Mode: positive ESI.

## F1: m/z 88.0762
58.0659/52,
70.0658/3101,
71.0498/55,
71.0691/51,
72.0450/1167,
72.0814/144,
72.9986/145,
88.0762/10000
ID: C4H10NO+; most likely C4H9NO as [M+H]+. No structure assigned. It comes off at 7.9 min.
Peaks:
- 88.0762 = C4H10NO+ (precursor)
- 72.0450 = C3H6NO+ (CH4 lost)
- 70.0658 = C4H8N+ (H2O lost)

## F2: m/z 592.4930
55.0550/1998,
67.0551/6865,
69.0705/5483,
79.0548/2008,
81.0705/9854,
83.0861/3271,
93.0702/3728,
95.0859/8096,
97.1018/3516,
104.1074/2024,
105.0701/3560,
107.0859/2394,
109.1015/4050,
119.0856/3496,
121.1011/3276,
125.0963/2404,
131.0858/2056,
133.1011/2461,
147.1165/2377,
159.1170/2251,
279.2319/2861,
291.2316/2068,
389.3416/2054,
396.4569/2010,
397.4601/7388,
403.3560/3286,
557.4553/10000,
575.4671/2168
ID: Ion formula C36H66NO5+; adduct and structure open. This scan alone may not settle the call. It comes off at 7.9 min.
Peaks:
- 575.4671 = C36H63O5+ (NH3 lost)
- 396.4569 = C27H58N+ (C9H8O5 lost)
- 389.3416 = C26H45O2+
- 279.2319 = C18H31O2+
- 159.1170 = C12H15+
- 147.1165 = C11H15+
- 133.1011 = C10H13+
- 131.0858 = C10H11+
- 125.0963 = C8H13O+
- 121.1011 = C9H13+
- 119.0856 = C9H11+
- 109.1015 = C8H13+
- 107.0859 = C8H11+
- 105.0701 = C8H9+
- 97.1018 = C7H13+
- 95.0859 = C7H11+
- 93.0702 = C7H9+
- 83.0861 = C6H11+
- 81.0705 = C6H9+
- 79.0548 = C6H7+
- 69.0705 = C5H9+
- 67.0551 = C5H7+
- 55.0550 = C4H7+

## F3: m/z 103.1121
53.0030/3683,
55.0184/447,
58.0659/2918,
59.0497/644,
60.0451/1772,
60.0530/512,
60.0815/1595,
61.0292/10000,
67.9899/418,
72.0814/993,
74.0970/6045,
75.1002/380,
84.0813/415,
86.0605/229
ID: Small ions: 74.0970 C4H12N+, 72.0814 C4H10N+, 59.0497 C3H7O+. No confident formula. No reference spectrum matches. It comes off at 7.9 min.

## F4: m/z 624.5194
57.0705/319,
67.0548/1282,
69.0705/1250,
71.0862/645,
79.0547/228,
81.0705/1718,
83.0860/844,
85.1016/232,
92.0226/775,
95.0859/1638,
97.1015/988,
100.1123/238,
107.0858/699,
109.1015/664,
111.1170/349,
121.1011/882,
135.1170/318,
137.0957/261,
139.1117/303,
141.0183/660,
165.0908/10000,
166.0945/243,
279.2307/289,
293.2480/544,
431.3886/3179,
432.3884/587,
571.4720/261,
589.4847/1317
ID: Tentative composition C37H70NO6+. It comes off at 7.9 min.
Peaks:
- 589.4847 = C37H65O5+ (H2O + NH3 lost)
- 431.3886 = C29H51O2+ (C8H19NO4 lost)
- 293.2480 = C19H33O2+
- 165.0908 = C10H13O2+
- 141.0183 = C6H5O4+
- 121.1011 = C9H13+
- 109.1015 = C8H13+
- 107.0858 = C8H11+
- 97.1015 = C7H13+
- 95.0859 = C7H11+
- 83.0860 = C6H11+
- 81.0705 = C6H9+
- 71.0862 = C5H11+
- 69.0705 = C5H9+
- 67.0548 = C5H7+

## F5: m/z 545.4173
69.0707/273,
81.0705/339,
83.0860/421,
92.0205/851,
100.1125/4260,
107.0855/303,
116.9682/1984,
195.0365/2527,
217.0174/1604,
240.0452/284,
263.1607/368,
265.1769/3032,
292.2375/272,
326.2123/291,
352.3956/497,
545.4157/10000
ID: Small ions: 107.0855 C8H11+, 100.1125 C6H14N+, 83.0860 C6H11+, 81.0705 C6H9+. No confident formula. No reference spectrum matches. It comes off at 7.9 min.

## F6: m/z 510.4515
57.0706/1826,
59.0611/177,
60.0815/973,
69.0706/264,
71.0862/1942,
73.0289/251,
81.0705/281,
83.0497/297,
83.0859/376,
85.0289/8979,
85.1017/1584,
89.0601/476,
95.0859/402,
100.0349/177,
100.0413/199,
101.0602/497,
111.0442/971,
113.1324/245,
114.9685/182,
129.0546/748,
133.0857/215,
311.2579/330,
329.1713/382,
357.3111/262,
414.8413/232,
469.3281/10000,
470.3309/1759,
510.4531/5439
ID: Small ions: 129.0546 C6H9O3+, 111.0442 C6H7O2+, 85.1017 C6H13+, 85.0289 C4H5O2+, 71.0862 C5H11+. Commonly read as 85.0289 (the acylcarnitine marker), though other structures fit. No confident formula. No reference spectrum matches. It comes off at 7.9 min.

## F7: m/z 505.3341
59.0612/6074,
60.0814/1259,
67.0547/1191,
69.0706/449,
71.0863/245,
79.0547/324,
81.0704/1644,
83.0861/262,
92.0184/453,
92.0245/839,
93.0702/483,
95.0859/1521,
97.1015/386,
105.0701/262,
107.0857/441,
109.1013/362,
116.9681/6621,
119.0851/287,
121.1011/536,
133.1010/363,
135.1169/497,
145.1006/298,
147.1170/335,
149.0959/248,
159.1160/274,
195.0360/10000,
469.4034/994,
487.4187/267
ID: Small ions: 121.1011 C9H13+, 95.0859 C7H11+, 92.0245 C4H2N3+, 81.0704 C6H9+, 67.0547 C5H7+, 60.0814 C3H10N+. No confident formula. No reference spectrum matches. It comes off at 7.9 min.

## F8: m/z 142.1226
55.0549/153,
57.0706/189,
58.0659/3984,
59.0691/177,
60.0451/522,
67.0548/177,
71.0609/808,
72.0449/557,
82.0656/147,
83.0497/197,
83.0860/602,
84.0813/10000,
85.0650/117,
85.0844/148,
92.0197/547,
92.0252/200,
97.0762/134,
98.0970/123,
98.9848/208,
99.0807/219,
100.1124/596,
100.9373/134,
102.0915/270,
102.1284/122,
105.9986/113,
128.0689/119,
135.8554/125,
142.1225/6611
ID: C8H16NO+; most likely C8H15NO as [M+H]+. No structure assigned. It comes off at 7.9 min.
Peaks:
- 142.1225 = C8H16NO+ (precursor)
- 100.1124 = C6H14N+ (C2H2O lost)
- 84.0813 = C5H10N+ (C3H6O lost)
- 83.0860 = C6H11+ (C2H5NO lost)
- 72.0449 = C3H6NO+ (C5H10 lost)
- 60.0451 = C2H6NO+ (C6H10 lost)
- 58.0659 = C3H8N+ (C5H8O lost)

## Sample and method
Organism: Homo sapiens
Mass spectrometer: Q-Exactive MS
Study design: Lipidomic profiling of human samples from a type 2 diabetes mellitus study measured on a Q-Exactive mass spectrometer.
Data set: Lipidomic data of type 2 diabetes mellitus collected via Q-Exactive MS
